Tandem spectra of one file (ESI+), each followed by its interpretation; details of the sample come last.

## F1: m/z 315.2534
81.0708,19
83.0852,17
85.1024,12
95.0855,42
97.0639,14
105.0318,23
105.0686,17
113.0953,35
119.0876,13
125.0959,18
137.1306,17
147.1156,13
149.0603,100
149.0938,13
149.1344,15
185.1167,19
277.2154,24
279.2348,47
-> Likely formula C18H34O4 ([M+H]+, ion C18H35O4+). Elutes at 4.5 min.

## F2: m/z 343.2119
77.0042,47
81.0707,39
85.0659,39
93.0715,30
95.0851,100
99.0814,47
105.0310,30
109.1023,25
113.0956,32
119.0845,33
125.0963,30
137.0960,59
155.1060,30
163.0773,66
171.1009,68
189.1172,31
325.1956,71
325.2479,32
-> Ion formula probably C18H31O6+. Elutes at 4.5 min.

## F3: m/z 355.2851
79.0539,22 C6H7+
81.0702,58 C6H9+
83.0845,21
95.0859,79 C7H11+
107.0858,20 C8H11+
109.1010,46 C8H13+
119.0850,21 C9H11+
121.1022,25 C9H13+
123.1178,26 C9H15+
133.1026,21
135.1176,18 C10H15+
147.1177,19 C11H15+
149.1331,29 C11H17+
151.1456,19
245.2264,69 C18H29+
246.2327,20
263.2392,100
337.2757,45 C21H37O3+ (H2O lost)
-> Ion formula C21H39O4+; adduct and structure open. Elutes at 4.9 min.

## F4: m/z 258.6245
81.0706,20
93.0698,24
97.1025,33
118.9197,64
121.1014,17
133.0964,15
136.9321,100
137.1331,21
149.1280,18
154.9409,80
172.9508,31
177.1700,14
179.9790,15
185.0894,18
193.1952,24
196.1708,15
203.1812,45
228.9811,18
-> Not annotated. Elutes at 4.9 min.

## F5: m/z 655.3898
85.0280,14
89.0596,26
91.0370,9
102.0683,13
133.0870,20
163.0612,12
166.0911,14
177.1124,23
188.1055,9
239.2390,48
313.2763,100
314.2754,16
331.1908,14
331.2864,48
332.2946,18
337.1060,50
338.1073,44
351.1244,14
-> Small ions: 133.0870 C6H13O3+, 89.0596 C4H9O2+, 85.0280 C4H5O2+. Possible markers: 133.0870 (polyethylene glycol unit), 89.0596 (polyethylene glycol unit). Elutes at 5.1 min.

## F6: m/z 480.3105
98.0604,2
149.0599,15 C9H9O2+
308.2962,100 C20H38NO+
309.2996,18
-> Tentatively GP-NAE 18:1, CCCCCCCCC=CCCCCCCCC(=O)NCCOP(=O)(O)OCC(O)CO or a related isomer (C23H46NO7P, [M+H]+). Likely class: Glycerophospholipids. Elutes at 5.3 min.
Structure candidates for C23H46NO7P [M+H]+, most likely first: GP-NAE 18:1, CCCCCCCCC=CCCCCCCCC(=O)NCCOP(=O)(O)OCC(O)CO 0.58; something else 0.42

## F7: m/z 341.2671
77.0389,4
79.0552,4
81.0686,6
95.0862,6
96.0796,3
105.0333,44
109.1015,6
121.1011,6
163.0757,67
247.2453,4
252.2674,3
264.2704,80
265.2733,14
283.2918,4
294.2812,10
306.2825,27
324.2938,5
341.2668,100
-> Ion formula probably C18H38NaO4+. Another ion of the same compound would help confirm this. Elutes at 5.8 min.

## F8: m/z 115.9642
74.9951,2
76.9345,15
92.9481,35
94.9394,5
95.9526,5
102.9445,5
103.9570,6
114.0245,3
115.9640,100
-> Reads as inorganic or metal-containing ion. This scan alone may not settle the call. Elutes at 6.7 min.

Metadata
Species: Homo sapiens
Mass spectrometer: maXis
Clinical group: rotavirus vaccine non-responder
Extract: ethanol extraction
Recent antibiotic use: Never
Material: stool
Dataset: CMI - UVA Fecal Metabolomics 10.11.2018
